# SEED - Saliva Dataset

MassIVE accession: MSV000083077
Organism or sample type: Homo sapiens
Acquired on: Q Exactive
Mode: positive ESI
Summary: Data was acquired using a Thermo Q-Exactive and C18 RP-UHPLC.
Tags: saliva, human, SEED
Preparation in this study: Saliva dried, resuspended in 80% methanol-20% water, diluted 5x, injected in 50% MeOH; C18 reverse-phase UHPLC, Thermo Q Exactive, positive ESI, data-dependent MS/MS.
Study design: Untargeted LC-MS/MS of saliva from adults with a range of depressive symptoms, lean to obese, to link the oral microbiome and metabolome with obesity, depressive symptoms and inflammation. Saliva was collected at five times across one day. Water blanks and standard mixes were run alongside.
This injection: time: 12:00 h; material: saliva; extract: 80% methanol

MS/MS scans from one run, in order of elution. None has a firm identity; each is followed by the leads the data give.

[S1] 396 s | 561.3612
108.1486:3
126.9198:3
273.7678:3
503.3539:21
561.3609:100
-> Tentative composition C27H54NaO10+. (p = 0.60).
Assigned peaks: 561.3609 = C27H54NaO10+ (precursor) | 503.3539 = C25H52NaO8+ (C2H2O2 lost)

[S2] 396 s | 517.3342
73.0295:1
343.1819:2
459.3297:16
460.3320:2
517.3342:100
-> Tentative composition C25H50NaO9+. Class: Carboxylic acids and derivatives. (p = 0.81)

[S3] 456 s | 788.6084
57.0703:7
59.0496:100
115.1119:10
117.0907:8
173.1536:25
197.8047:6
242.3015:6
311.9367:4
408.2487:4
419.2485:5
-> Ion C40H86NO13+, likely [M+NH4]+ of C40H82O13; structure open. Class: Organooxygen compounds. (p = 0.86).
Structure candidates for C40H82O13 [M+NH4]+, most likely first: CCCCOCC(C)OCC(C)OCC(C)OCC(C)OCC(C)OCC(C)OCC(C)OCC(C)OCC(C)OCC(C)OCC(C)OCC(C)O: 40% | CCCCOC(C)COC(C)COC(C)COC(C)COC(C)COC(C)COC(C)COC(C)COC(C)COC(C)COC(C)COC(C)CO: 26% | something else: 34%
Assigned peaks: 173.1536 = C10H21O2+ | 117.0907 = C6H13O2+ | 115.1119 = C7H15O+ | 59.0496 = C3H7O+ | 57.0703 = C4H9+

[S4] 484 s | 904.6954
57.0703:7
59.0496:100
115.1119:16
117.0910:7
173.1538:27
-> Tentative composition C46H98NO15+. (p = 0.59).
Structure candidates for C46H94O15 [M+NH4]+, most likely first: CCCCOCC(C)OCC(C)OCC(C)OCC(C)OCC(C)OCC(C)OCC(C)OCC(C)OCC(C)OCC(C)OCC(C)OCC(C)OCC(C)OCC(C)O: 30% | CCCCOC(C)COC(C)COC(C)COC(C)COC(C)COC(C)COC(C)COC(C)COC(C)COC(C)COC(C)COC(C)COC(C)COC(C)CO: 16% | something else: 54%
Assigned peaks: 173.1538 = C10H21O2+ | 117.0910 = C6H13O2+ | 115.1119 = C7H15O+ | 59.0496 = C3H7O+ | 57.0703 = C4H9+

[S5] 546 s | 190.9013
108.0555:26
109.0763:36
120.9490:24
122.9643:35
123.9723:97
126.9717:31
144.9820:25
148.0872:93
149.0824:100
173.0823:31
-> Unassigned.

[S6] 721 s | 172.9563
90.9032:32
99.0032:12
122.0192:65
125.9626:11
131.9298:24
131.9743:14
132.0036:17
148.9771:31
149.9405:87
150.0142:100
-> Reads as inorganic or metal-containing ion. (p = 0.80)
